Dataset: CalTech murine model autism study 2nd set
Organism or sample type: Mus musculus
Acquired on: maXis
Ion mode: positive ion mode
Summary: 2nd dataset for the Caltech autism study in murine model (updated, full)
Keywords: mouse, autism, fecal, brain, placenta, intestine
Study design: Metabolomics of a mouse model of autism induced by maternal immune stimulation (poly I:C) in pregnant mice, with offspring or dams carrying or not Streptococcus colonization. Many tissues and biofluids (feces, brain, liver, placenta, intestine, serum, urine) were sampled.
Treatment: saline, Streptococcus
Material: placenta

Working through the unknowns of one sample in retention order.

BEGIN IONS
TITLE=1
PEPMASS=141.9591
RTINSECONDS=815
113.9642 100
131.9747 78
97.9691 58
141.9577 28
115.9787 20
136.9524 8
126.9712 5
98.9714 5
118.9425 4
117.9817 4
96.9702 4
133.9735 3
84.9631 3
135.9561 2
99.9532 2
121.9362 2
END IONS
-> Reads as inorganic or metal-containing ion.

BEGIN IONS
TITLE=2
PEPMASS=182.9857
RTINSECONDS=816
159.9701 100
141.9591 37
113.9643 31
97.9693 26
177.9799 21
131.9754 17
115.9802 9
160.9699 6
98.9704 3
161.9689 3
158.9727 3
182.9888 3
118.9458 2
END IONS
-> Reads as inorganic or metal-containing ion.

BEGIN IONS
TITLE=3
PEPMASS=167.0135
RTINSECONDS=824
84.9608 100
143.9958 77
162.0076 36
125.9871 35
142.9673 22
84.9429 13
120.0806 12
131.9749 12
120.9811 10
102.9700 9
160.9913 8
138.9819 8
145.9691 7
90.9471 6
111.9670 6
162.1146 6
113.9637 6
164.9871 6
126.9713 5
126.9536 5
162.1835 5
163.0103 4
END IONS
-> Probably not a sample metabolite as such: calcium adduct ion, CaC5H7N2O2+.

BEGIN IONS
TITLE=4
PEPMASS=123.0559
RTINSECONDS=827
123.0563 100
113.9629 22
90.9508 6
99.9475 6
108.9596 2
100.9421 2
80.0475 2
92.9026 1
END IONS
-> Best ion formula, uncertain: C6H7N2O+.

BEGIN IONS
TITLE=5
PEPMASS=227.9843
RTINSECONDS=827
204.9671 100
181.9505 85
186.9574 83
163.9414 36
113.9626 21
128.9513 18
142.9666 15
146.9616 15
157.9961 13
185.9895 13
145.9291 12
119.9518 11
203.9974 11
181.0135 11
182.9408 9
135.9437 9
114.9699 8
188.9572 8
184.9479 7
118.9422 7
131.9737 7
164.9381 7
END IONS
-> Reads as inorganic or metal-containing ion.

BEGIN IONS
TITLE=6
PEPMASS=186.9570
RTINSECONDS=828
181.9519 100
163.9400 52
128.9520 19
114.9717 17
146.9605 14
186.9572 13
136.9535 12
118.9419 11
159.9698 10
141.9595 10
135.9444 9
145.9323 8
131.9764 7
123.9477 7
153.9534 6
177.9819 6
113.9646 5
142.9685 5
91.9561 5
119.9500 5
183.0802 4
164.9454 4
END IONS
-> Reads as inorganic or metal-containing ion.

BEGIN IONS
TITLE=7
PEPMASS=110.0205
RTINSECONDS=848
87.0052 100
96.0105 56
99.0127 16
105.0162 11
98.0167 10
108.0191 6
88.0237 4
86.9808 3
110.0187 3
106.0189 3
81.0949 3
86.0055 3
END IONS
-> Probably not a sample metabolite as such: magnesium adduct ion, MgC2H4N3O+. This scan alone may not settle the call.

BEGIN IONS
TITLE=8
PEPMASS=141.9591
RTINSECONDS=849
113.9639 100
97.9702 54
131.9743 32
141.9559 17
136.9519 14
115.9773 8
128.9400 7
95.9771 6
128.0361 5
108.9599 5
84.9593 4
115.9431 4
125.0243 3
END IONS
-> Reads as inorganic or metal-containing ion.

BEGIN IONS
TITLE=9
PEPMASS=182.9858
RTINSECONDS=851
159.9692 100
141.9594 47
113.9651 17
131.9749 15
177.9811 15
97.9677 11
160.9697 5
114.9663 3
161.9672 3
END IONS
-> Reads as inorganic or metal-containing ion.

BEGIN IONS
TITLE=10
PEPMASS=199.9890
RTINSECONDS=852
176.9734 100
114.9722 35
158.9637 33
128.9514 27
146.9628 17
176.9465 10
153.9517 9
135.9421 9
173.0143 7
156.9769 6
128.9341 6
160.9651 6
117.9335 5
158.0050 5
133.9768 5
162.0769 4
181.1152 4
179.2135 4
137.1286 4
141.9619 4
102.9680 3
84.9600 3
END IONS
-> Reads as inorganic or metal-containing ion.

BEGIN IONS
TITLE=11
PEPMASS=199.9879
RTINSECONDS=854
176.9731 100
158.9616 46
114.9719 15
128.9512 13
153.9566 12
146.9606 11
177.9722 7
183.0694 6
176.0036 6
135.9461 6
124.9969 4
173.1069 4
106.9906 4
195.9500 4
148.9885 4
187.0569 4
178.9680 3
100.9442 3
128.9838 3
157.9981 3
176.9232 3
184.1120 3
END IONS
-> Reads as inorganic or metal-containing ion.

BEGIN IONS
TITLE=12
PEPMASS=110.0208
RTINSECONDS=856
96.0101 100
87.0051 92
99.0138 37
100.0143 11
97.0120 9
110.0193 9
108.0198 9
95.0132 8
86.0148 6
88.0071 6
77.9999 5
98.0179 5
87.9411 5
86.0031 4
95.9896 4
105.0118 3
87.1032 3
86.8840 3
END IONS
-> Probably not a sample metabolite as such: magnesium adduct ion, MgC2H4N3O+. This scan alone may not settle the call.

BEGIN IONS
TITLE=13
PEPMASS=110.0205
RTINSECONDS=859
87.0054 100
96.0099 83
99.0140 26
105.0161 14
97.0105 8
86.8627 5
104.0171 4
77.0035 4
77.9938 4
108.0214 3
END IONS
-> Probably not a sample metabolite as such: magnesium adduct ion, MgC2H4N3O+. This scan alone may not settle the call.

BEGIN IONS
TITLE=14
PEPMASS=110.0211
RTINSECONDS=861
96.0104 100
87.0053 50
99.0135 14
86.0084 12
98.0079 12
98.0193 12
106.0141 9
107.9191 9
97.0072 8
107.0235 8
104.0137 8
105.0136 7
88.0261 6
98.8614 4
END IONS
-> Probably not a sample metabolite as such: magnesium adduct ion, MgC2H4N3O+. This scan alone may not settle the call.

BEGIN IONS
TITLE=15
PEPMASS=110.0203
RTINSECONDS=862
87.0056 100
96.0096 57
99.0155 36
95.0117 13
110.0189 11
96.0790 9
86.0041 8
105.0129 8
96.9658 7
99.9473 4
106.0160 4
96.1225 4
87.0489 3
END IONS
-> Probably not a sample metabolite as such: magnesium adduct ion, MgC2H4N3O+. This scan alone may not settle the call.

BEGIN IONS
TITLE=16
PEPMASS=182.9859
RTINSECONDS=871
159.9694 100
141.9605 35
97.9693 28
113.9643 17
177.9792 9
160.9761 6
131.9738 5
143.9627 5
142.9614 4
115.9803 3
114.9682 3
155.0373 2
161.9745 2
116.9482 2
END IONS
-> Reads as inorganic or metal-containing ion.

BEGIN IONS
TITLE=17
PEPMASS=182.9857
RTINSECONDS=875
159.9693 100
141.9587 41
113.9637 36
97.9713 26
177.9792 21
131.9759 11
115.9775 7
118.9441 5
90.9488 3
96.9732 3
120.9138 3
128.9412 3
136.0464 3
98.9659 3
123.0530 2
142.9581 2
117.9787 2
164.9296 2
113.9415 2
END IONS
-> Reads as inorganic or metal-containing ion.

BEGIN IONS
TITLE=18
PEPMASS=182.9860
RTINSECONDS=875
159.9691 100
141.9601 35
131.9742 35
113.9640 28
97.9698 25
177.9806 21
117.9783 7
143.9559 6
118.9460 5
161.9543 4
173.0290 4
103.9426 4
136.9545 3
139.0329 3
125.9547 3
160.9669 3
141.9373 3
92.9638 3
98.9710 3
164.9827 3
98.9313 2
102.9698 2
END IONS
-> Reads as inorganic or metal-containing ion.

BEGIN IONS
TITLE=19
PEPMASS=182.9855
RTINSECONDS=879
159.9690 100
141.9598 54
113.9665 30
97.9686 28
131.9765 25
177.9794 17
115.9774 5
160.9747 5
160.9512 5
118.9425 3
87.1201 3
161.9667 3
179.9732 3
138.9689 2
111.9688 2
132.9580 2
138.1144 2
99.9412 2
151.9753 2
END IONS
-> Reads as inorganic or metal-containing ion.

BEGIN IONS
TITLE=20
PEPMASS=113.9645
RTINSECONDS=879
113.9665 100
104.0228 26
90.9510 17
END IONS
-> Reads as inorganic or metal-containing ion. This scan alone may not settle the call.

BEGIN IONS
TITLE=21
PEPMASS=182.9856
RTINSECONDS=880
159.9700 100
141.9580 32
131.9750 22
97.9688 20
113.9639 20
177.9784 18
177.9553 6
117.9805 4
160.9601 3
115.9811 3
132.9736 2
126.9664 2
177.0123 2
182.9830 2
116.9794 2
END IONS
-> Reads as inorganic or metal-containing ion.

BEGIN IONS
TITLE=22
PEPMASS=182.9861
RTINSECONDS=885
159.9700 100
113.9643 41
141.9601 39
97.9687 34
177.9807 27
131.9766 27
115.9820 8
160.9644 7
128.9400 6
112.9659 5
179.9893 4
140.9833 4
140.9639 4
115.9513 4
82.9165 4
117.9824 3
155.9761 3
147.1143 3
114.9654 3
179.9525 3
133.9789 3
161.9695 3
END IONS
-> Reads as inorganic or metal-containing ion.
